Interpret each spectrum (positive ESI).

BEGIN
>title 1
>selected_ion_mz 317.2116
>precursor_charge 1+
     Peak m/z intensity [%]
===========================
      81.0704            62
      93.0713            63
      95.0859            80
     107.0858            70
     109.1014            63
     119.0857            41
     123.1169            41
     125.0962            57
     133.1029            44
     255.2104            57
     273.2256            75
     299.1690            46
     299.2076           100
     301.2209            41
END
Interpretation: Low-mass fragments fit 123.1169 C9H15+, 119.0857 C9H11+, 109.1014 C8H13+, 107.0858 C8H11+, 95.0859 C7H11+, 81.0704 C6H9+. Observed at 4.5 min.

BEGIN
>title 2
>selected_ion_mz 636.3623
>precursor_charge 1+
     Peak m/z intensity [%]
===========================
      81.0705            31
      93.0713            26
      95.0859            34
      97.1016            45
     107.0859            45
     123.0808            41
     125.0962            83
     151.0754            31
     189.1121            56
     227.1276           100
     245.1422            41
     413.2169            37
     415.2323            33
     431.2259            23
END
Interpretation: Low-mass fragments fit 107.0859 C8H11+, 97.1016 C7H13+, 95.0859 C7H11+. Observed at 4.5 min.

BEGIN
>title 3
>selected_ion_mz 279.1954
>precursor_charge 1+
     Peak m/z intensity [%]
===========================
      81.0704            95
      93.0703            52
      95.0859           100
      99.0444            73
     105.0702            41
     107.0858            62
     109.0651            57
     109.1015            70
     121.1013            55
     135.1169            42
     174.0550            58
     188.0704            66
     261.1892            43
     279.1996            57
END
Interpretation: Formula candidates: C17H27O3+ (score 0.77, explains 84%). Under C17H27O3+: fragments: 135.1169 C10H15+, 109.1015 C8H13+, 109.0651 C7H9O+, 107.0858 C8H11+, 105.0702 C8H9+, 99.0444 C5H7O2+, 95.0859 C7H11+, 93.0703 C7H9+, 81.0704 C6H9+. Observed at 4.5 min.

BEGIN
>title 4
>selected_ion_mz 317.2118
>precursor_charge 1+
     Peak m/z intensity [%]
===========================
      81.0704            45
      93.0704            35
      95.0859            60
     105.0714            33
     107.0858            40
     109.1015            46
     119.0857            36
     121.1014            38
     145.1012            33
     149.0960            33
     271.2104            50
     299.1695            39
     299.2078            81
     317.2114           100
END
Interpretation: Ion formula C20H29O3+; adduct and structure open. Class: Prenol lipids. Confidence 1.00. Observed at 4.6 min.
Peak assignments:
- 81.0704 C6H9+
- 93.0704 C7H9+
- 95.0859 C7H11+
- 107.0858 C8H11+
- 109.1015 C8H13+
- 119.0857 C9H11+
- 145.1012 C11H13+
- 317.2114 C20H29O3+ (precursor)

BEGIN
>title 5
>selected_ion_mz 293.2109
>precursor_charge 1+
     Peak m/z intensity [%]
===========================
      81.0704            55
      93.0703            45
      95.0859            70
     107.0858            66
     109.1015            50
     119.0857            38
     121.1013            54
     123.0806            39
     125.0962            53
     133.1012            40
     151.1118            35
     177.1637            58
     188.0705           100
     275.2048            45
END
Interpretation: Ion formula C18H29O3+; adduct and structure open. Confidence 1.00. Observed at 4.6 min.
Peak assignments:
- 81.0704 C6H9+
- 93.0703 C7H9+
- 95.0859 C7H11+
- 107.0858 C8H11+
- 109.1015 C8H13+
- 119.0857 C9H11+
- 151.1118 C10H15O+
- 177.1637 C13H21+

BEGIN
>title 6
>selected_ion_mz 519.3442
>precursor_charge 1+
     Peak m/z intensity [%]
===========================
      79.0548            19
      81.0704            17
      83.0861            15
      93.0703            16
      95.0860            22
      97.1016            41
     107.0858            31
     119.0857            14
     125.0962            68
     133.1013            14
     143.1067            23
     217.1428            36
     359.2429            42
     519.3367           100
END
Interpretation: Formula candidates: C27H52O7P+ (score 0.58, explains 96%). If right, neutral C27H51O7P, [M+H]+. Under C27H52O7P+: assigned ions: 217.1428 C11H21O4+, 143.1067 C8H15O2+, 119.0857 C9H11+, 107.0858 C8H11+, 97.1016 C7H13+, 95.0860 C7H11+, 93.0703 C7H9+, 83.0861 C6H11+, 81.0704 C6H9+, 79.0548 C6H7+. Observed at 4.6 min.

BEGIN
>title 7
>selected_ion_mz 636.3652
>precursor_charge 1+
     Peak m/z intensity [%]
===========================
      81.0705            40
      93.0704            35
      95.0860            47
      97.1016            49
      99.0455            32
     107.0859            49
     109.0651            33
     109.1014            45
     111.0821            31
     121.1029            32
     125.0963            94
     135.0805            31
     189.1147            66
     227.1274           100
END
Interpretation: Low-mass fragments fit 109.1014 C8H13+, 109.0651 C7H9O+, 107.0859 C8H11+, 97.1016 C7H13+, 95.0860 C7H11+, 93.0704 C7H9+, 81.0705 C6H9+. Observed at 4.6 min.

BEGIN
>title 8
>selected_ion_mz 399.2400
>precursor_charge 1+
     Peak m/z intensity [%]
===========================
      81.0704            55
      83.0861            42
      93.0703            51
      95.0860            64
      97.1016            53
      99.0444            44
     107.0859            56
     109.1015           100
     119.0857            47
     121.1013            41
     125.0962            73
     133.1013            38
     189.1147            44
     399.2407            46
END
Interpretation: Low-mass fragments fit 119.0857 C9H11+, 109.1015 C8H13+, 107.0859 C8H11+, 99.0444 C5H7O2+, 97.1016 C7H13+, 95.0860 C7H11+, 93.0703 C7H9+, 83.0861 C6H11+, 81.0704 C6H9+. Observed at 4.6 min.

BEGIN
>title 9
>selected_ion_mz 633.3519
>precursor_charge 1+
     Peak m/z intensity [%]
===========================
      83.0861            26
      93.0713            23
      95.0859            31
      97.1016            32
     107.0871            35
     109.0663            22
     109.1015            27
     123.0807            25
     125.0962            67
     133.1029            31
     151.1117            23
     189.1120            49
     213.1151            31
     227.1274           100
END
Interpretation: Low-mass fragments fit 151.1117 C10H15O+, 109.1015 C8H13+, 97.1016 C7H13+, 95.0859 C7H11+, 83.0861 C6H11+. Observed at 4.6 min.

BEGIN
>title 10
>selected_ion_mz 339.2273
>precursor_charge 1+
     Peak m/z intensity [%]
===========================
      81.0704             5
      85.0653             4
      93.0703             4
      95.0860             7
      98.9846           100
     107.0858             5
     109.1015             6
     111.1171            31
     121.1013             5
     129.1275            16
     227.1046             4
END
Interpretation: Low-mass fragments fit 129.1275 C8H17O+, 111.1171 C8H15+, 109.1015 C8H13+, 95.0860 C7H11+, 81.0704 C6H9+. Observed at 4.6 min.

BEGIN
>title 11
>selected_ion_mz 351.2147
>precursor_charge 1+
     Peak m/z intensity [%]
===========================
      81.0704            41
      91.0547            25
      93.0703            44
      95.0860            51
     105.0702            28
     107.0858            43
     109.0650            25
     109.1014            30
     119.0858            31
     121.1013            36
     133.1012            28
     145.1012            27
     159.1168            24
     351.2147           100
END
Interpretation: Best ion formula, uncertain: C18H32NaO5+. Confidence 0.58. Observed at 4.6 min.
Peak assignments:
- 81.0704 C6H9+
- 91.0547 C7H7+
- 93.0703 C7H9+
- 95.0860 C7H11+
- 105.0702 C8H9+
- 107.0858 C8H11+
- 109.0650 C7H9O+
- 109.1014 C8H13+
- 119.0858 C9H11+
- 145.1012 C11H13+
- 159.1168 C12H15+
- 351.2147 C18H32NaO5+ (precursor)

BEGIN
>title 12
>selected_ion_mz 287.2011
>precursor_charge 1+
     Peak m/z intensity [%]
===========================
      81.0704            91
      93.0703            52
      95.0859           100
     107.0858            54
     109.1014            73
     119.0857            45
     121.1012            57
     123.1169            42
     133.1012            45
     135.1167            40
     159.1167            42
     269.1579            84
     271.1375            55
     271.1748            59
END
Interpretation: Low-mass fragments fit 159.1167 C12H15+, 135.1167 C10H15+, 123.1169 C9H15+, 119.0857 C9H11+, 109.1014 C8H13+, 107.0858 C8H11+, 95.0859 C7H11+, 93.0703 C7H9+, 81.0704 C6H9+. Observed at 4.6 min.

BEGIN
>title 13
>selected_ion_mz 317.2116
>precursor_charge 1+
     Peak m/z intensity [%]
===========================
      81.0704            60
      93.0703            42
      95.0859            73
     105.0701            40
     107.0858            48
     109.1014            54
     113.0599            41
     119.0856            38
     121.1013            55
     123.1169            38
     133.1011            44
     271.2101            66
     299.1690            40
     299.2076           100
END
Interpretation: Low-mass fragments fit 123.1169 C9H15+, 119.0856 C9H11+, 113.0599 C6H9O2+, 109.1014 C8H13+, 107.0858 C8H11+, 105.0701 C8H9+, 95.0859 C7H11+, 93.0703 C7H9+, 81.0704 C6H9+. Observed at 4.7 min.

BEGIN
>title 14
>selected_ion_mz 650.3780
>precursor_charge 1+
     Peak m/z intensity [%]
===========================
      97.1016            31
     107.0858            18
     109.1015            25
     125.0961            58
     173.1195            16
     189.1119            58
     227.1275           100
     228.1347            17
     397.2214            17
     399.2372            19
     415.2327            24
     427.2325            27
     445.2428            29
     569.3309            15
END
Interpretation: Low-mass fragments fit 109.1015 C8H13+, 107.0858 C8H11+, 97.1016 C7H13+. Observed at 4.7 min.

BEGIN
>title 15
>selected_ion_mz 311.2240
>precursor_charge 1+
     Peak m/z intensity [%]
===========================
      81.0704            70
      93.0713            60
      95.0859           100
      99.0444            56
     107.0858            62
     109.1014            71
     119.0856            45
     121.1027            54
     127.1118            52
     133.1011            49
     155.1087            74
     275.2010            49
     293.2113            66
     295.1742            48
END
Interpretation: Low-mass fragments fit 119.0856 C9H11+, 109.1014 C8H13+, 107.0858 C8H11+, 99.0444 C5H7O2+, 95.0859 C7H11+, 81.0704 C6H9+. Observed at 4.7 min.

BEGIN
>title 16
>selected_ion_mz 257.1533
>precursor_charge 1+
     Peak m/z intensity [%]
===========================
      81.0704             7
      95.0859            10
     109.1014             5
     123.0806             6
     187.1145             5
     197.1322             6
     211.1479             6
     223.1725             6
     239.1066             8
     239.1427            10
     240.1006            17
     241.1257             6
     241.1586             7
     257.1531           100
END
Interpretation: Ion formula C17H21O2+; adduct and structure open. Confidence 0.99. Observed at 4.7 min.
Peak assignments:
- 81.0704 C6H9+
- 95.0859 C7H11+
- 109.1014 C8H13+
- 197.1322 C15H17+ (loss of C2H4O2)
- 211.1479 C16H19+ (loss of CH2O2)
- 239.1427 C17H19O+ (loss of H2O)
- 257.1531 C17H21O2+ (precursor)

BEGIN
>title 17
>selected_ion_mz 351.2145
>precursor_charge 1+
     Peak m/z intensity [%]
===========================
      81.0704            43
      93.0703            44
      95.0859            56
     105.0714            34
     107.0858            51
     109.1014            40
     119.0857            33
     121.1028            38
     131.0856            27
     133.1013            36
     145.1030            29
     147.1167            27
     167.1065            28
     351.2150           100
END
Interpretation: Best ion formula, uncertain: C18H32NaO5+. Confidence 0.58. Observed at 4.7 min.
Peak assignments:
- 81.0704 C6H9+
- 93.0703 C7H9+
- 95.0859 C7H11+
- 107.0858 C8H11+
- 109.1014 C8H13+
- 119.0857 C9H11+
- 131.0856 C10H11+
- 147.1167 C11H15+
- 167.1065 C10H15O2+
- 351.2150 C18H32NaO5+ (precursor)

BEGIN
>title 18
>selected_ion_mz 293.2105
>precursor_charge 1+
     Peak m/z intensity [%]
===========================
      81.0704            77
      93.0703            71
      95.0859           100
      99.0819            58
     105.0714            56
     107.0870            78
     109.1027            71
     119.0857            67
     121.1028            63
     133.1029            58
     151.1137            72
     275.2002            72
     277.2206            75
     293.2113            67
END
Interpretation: C18H29O3+; most likely C18H28O3 as [M+H]+. No structure assigned. This scan alone may not settle the call. Confidence 0.82. Observed at 4.8 min.
Peak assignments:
- 81.0704 C6H9+
- 93.0703 C7H9+
- 95.0859 C7H11+
- 119.0857 C9H11+
- 275.2002 C18H27O2+ (loss of H2O)
- 293.2113 C18H29O3+ (precursor)

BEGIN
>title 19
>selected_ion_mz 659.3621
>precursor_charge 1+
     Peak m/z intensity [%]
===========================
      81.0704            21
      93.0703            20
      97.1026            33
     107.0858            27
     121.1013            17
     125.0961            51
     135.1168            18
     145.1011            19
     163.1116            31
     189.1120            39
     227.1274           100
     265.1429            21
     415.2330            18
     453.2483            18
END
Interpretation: Low-mass fragments fit 163.1116 C11H15O+, 145.1011 C11H13+, 135.1168 C10H15+, 107.0858 C8H11+, 93.0703 C7H9+, 81.0704 C6H9+. Formula candidates: C33H55O13+ (score 0.47, explains 90%). Observed at 4.8 min.

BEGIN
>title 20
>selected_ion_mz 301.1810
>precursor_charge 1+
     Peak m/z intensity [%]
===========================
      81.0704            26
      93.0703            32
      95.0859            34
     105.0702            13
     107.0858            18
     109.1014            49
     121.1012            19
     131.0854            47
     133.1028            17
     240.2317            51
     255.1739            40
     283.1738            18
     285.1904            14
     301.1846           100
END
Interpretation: Low-mass fragments fit 131.0854 C10H11+, 109.1014 C8H13+, 107.0858 C8H11+, 105.0702 C8H9+, 95.0859 C7H11+, 93.0703 C7H9+, 81.0704 C6H9+. Observed at 4.8 min.

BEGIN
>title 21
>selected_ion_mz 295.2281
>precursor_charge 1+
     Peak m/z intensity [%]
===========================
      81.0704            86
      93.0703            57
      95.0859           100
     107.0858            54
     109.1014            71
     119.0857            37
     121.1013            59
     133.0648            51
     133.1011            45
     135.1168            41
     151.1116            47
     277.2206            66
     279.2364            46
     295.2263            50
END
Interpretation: Best ion formula, uncertain: C18H31O3+. Confidence 0.80. Observed at 4.9 min.
Peak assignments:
- 81.0704 C6H9+
- 93.0703 C7H9+
- 95.0859 C7H11+
- 107.0858 C8H11+
- 109.1014 C8H13+
- 119.0857 C9H11+
- 133.0648 C9H9O+
- 135.1168 C10H15+
- 151.1116 C10H15O+
- 295.2263 C18H31O3+ (precursor)

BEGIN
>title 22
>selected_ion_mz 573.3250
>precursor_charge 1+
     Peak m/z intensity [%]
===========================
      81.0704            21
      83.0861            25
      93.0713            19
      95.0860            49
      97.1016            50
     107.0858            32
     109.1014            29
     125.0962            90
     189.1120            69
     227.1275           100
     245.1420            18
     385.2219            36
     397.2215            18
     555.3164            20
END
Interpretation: Neutral losses: H2O to 555.3164. Low-mass fragments fit 109.1014 C8H13+, 107.0858 C8H11+, 97.1016 C7H13+, 95.0860 C7H11+, 83.0861 C6H11+, 81.0704 C6H9+. Observed at 4.9 min.

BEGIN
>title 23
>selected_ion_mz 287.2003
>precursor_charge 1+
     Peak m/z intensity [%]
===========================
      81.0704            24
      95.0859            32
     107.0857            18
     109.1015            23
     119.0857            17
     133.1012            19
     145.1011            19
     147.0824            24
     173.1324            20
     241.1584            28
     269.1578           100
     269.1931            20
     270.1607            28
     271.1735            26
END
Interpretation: Neutral losses: C2H6O to 241.1584. Low-mass fragments fit 173.1324 C13H17+, 145.1011 C11H13+, 119.0857 C9H11+, 109.1015 C8H13+, 107.0857 C8H11+, 95.0859 C7H11+, 81.0704 C6H9+. Observed at 4.9 min.

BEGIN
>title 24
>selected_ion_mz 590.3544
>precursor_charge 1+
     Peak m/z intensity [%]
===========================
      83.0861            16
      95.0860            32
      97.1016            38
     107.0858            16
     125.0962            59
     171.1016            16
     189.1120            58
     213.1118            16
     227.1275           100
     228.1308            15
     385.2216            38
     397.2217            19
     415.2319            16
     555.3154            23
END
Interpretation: Best ion formula, uncertain: C29H52NO11+. Observed at 5.0 min.
Peak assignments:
- 83.0861 C6H11+
- 95.0860 C7H11+
- 97.1016 C7H13+
- 107.0858 C8H11+
- 171.1016 C9H15O3+
- 189.1120 C9H17O4+
- 213.1118 C11H17O4+
- 227.1275 C12H19O4+
- 385.2216 C20H33O7+
- 397.2217 C21H33O7+
- 415.2319 C21H35O8+
- 555.3154 C29H47O10+ (loss of H2O + NH3)

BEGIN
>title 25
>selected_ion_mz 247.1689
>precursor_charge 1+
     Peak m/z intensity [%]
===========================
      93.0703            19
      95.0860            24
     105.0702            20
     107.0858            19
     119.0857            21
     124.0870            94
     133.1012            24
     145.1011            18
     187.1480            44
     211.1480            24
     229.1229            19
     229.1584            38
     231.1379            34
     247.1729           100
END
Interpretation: Possibly a dimer of the ion at 124.0870. Neutral losses: H2O to 229.1584, 2 H2O to 211.1480, C2H4O2 to 187.1480. Low-mass fragments fit 145.1011 C11H13+, 119.0857 C9H11+, 107.0858 C8H11+, 105.0702 C8H9+, 95.0860 C7H11+, 93.0703 C7H9+. Observed at 5.0 min.

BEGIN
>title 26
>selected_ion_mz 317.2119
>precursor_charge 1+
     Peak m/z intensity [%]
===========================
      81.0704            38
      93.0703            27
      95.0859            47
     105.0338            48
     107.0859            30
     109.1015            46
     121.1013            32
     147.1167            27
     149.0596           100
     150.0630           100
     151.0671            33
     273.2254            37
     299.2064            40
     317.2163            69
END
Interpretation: Low-mass fragments fit 147.1167 C11H15+, 109.1015 C8H13+, 107.0859 C8H11+, 95.0859 C7H11+, 93.0703 C7H9+, 81.0704 C6H9+. Observed at 5.0 min.

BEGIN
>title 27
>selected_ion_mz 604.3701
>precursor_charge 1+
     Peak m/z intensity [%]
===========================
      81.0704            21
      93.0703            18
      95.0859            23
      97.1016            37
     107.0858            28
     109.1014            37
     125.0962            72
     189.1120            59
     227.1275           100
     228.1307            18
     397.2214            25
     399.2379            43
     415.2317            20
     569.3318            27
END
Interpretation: Best ion formula, uncertain: C30H54NO11+. Observed at 5.0 min.
Peak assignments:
- 81.0704 C6H9+
- 93.0703 C7H9+
- 95.0859 C7H11+
- 97.1016 C7H13+
- 107.0858 C8H11+
- 109.1014 C8H13+
- 189.1120 C9H17O4+
- 227.1275 C12H19O4+
- 397.2214 C21H33O7+
- 399.2379 C21H35O7+
- 415.2317 C21H35O8+
- 569.3318 C30H49O10+ (loss of H2O + NH3)

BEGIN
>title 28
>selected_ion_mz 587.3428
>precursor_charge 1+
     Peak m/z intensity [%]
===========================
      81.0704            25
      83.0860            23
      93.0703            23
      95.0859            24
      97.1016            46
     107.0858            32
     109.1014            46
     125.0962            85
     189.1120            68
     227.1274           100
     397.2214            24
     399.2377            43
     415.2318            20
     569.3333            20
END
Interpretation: Best ion formula, uncertain: C30H51O11+. Observed at 5.0 min.
Peak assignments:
- 81.0704 C6H9+
- 83.0860 C6H11+
- 93.0703 C7H9+
- 95.0859 C7H11+
- 97.1016 C7H13+
- 107.0858 C8H11+
- 109.1014 C8H13+
- 189.1120 C9H17O4+
- 227.1274 C12H19O4+
- 397.2214 C21H33O7+
- 399.2377 C21H35O7+
- 415.2318 C21H35O8+
- 569.3333 C30H49O10+ (loss of H2O)

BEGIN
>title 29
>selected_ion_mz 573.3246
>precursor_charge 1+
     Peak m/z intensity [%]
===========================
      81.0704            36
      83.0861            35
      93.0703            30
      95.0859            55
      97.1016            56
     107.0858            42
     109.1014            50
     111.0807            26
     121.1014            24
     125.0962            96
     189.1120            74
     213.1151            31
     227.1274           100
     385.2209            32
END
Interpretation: Low-mass fragments fit 111.0807 C7H11O+, 109.1014 C8H13+, 107.0858 C8H11+, 97.1016 C7H13+, 95.0859 C7H11+, 93.0703 C7H9+, 83.0861 C6H11+, 81.0704 C6H9+. Observed at 5.0 min.

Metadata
Source given for the study: Bike
Acquired on: Q Exactive
Preparation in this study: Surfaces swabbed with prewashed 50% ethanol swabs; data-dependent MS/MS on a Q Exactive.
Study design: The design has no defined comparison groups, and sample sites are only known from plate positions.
Setting: bike and helmet surfaces
Material: swab of bike, helmet or lock surface
Extract: 50% ethanol swab
Dataset: Wide MS Course Human Habitat Group 1
